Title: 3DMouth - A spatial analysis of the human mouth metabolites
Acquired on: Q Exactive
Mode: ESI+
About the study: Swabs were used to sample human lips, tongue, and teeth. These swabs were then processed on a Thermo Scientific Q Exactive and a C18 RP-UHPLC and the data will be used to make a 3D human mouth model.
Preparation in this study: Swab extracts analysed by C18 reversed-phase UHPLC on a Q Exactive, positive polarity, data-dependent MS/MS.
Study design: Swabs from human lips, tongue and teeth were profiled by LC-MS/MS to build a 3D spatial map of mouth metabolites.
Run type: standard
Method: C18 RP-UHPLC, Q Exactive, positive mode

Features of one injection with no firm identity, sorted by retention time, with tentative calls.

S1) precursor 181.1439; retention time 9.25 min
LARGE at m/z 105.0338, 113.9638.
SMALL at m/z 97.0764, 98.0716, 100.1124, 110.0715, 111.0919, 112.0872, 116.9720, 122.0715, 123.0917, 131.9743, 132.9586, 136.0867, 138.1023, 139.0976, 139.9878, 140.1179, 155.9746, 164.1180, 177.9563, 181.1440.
Best ion formula, uncertain: C9H17N4+. This spectrum alone may not be enough to confirm it. Some main peaks are unassigned, so the spectrum may be mixed.

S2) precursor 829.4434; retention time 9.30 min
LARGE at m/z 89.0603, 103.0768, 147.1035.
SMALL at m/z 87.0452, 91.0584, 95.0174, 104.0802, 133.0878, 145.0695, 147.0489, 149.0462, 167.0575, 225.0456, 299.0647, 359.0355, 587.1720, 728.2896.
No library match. No formula scored well. Small ions: 103.0768 C5H11O2+, 89.0603 C4H9O2+. Possible markers: 89.0603 (polyethylene glycol unit).

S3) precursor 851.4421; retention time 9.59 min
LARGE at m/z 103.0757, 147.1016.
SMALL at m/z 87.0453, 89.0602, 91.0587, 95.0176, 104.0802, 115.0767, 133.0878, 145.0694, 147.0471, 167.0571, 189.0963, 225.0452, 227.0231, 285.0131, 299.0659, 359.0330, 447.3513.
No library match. No formula scored well. Small ions: 89.0602 C4H9O2+, 87.0453 C4H7O2+.

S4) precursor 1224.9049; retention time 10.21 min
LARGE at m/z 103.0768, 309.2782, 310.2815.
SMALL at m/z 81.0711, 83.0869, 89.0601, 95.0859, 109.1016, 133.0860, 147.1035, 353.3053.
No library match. No formula scored well. Small ions: 103.0768 C5H11O2+, 89.0601 C4H9O2+.

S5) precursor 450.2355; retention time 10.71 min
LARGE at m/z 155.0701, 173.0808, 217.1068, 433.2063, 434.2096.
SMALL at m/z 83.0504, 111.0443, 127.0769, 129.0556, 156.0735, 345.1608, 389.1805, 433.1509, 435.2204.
Likely 1,4,7,14,17,20-hexaoxacyclohexacosane-8,13,21,26-tetrone, O=C1CCCCC(=O)OCCOCCOC(=O)CCCCC(=O)OCCOCCO1 (C20H32O10, [M+NH4]+). Likely class: Carboxylic acids and derivatives. (p = 0.74).
Ranked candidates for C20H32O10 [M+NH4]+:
1,4,7,14,17,20-hexaoxacyclohexacosane-8,13,21,26-tetrone, O=C1CCCCC(=O)OCCOCCOC(=O)CCCCC(=O)OCCOCCO1: 0.74
something else: 0.26
Assigned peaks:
111.0443: C6H7O2+
155.0701: C8H11O3+
173.0808: C8H13O4+
217.1068: C10H17O5+
389.1805: C18H29O9+ (C2H7NO lost)
433.2063: C20H33O10+ (NH3 lost)

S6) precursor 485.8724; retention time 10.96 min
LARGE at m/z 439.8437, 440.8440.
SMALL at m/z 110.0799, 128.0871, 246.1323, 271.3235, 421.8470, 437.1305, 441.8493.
Likely inorganic or metal-containing ion. (p = 0.80)
